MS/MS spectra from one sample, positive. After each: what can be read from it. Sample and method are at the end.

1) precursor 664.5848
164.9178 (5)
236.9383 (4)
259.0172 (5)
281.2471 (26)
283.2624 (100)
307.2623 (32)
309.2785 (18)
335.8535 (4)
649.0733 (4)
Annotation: Unknown. tR 7.8 min.

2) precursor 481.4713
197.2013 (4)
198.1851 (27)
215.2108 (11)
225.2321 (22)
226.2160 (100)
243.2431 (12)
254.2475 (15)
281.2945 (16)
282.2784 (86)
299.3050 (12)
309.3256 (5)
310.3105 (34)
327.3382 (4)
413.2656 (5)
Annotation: Unassigned. tR 8.3 min.

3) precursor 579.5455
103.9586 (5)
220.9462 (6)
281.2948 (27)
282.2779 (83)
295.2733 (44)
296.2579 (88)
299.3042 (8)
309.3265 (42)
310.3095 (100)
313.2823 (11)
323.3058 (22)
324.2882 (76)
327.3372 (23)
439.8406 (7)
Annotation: No confident match or formula. tR 8.3 min.

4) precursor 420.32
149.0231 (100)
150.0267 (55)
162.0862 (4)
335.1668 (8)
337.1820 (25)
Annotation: Ion formula probably C26H43O4+. What was isolated is the M+1 isotope of that ion. (p = 0.69). tR 7.9 min.

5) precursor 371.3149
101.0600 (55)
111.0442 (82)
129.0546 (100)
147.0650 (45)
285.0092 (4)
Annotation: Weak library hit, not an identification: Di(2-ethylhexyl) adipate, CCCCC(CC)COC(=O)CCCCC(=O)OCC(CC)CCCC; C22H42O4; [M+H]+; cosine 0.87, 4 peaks. tR 7.6 min.

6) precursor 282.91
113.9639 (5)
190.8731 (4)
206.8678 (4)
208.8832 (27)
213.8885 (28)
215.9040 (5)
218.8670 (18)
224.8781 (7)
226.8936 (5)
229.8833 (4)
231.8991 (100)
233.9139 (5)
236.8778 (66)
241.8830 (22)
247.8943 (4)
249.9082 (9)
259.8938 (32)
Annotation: Likely inorganic or metal-containing ion. (p = 0.80). tR 8.1 min.

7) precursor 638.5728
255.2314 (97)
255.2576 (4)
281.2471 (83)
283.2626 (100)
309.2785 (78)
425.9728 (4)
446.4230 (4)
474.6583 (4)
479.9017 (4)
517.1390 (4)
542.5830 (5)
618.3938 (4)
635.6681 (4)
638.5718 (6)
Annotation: Unassigned. tR 7.6 min.

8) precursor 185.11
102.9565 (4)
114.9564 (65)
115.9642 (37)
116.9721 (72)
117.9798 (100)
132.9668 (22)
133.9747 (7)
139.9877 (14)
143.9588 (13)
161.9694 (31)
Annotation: Likely inorganic or metal-containing ion. (p = 0.80). tR 8.3 min.

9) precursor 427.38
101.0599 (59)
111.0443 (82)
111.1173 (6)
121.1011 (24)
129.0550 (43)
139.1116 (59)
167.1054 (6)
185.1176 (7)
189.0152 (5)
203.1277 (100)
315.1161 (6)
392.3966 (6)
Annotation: Fragments with one fitting formula: 111.1173 C8H15+. tR 8.3 min.

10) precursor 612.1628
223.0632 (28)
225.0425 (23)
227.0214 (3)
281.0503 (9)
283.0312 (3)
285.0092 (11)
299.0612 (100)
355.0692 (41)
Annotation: Likely siloxane background ion. (p = 0.95). tR 8.1 min.

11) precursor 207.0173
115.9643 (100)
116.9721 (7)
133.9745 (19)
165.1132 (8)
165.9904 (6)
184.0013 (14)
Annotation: Likely inorganic or metal-containing ion. This scan alone may not settle the call. (p = 0.78). tR 8.1 min.

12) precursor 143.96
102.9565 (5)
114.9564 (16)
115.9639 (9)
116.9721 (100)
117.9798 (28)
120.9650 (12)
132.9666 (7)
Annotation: Likely inorganic or metal-containing ion. (p = 0.80). tR 8.0 min.

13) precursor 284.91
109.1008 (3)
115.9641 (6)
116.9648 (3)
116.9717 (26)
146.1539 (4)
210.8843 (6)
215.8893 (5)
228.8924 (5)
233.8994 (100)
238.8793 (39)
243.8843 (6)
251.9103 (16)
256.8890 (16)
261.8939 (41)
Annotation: Likely inorganic or metal-containing ion. (p = 0.80). tR 7.9 min.

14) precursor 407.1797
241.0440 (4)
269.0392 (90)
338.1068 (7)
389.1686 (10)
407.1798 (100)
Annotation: Unassigned. tR 8.1 min.

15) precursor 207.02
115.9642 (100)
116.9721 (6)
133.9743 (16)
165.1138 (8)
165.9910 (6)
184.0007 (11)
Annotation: Not annotated. tR 7.9 min.

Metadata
MS platform: qExactive
Run type: blank
Method: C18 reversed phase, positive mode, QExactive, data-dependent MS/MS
Dataset: Fermentation Festival Samples GNPS
MassIVE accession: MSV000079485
